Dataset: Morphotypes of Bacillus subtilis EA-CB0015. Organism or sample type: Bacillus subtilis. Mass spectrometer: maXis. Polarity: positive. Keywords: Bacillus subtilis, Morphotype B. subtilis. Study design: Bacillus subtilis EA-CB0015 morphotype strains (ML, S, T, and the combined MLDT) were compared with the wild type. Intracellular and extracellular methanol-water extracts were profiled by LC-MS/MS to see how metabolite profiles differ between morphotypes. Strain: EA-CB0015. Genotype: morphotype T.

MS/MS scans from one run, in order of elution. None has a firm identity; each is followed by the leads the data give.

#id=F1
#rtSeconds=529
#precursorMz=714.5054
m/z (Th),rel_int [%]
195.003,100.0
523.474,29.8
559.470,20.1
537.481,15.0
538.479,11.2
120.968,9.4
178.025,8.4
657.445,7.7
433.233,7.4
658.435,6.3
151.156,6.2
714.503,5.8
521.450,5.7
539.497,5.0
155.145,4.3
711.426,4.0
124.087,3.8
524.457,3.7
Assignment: Mass differences fit C6H8O6 to 538.479. Formula candidates: C37H74NNaO8P+ 0.30. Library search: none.

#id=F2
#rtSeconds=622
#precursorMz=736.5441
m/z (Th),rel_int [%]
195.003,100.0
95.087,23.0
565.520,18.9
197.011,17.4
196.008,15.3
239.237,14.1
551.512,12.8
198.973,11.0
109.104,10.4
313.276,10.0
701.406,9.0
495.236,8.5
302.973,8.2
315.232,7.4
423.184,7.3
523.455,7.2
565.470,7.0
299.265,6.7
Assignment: Peaks explained: 565.520 C36H69O4+, 523.455 C36H59O2+, 315.232 C21H31O2+, 313.276 C19H37O3+, 239.237 C16H31O+. Best ion formula, uncertain: C39H79NO9P+. Some main peaks are unassigned, so the spectrum may be mixed.

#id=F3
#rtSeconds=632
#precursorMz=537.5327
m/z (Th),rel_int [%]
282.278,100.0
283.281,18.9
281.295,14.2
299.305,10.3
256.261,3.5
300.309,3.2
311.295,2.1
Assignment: Main product ions: 299.305 C18H39N2O+, 282.278 C18H36NO+, 281.295 C18H37N2+. [M+H]+ of C34H68N2O2; a weak lead is N-[2-(hexadecanoylamino)ethyl]hexadecanamide, CCCCCCCCCCCCCCCC(=O)NCCNC(=O)CCCCCCCCCCCCCCC or something close to it. Likely class: Fatty Acyls. Estimated probability 0.68.
Ranked candidates for C34H68N2O2 [M+H]+: N-[2-(hexadecanoylamino)ethyl]hexadecanamide, CCCCCCCCCCCCCCCC(=O)NCCNC(=O)CCCCCCCCCCCCCCC, p=0.68; not listed, p=0.32

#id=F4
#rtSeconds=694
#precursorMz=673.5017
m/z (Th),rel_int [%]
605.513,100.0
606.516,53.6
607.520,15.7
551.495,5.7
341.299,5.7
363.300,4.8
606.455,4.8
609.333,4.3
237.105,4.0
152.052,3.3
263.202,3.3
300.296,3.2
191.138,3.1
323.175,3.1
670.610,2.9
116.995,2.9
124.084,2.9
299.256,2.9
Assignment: Reads as inorganic or metal-containing ion. A better scan would help confirm this. Estimated probability 0.78.
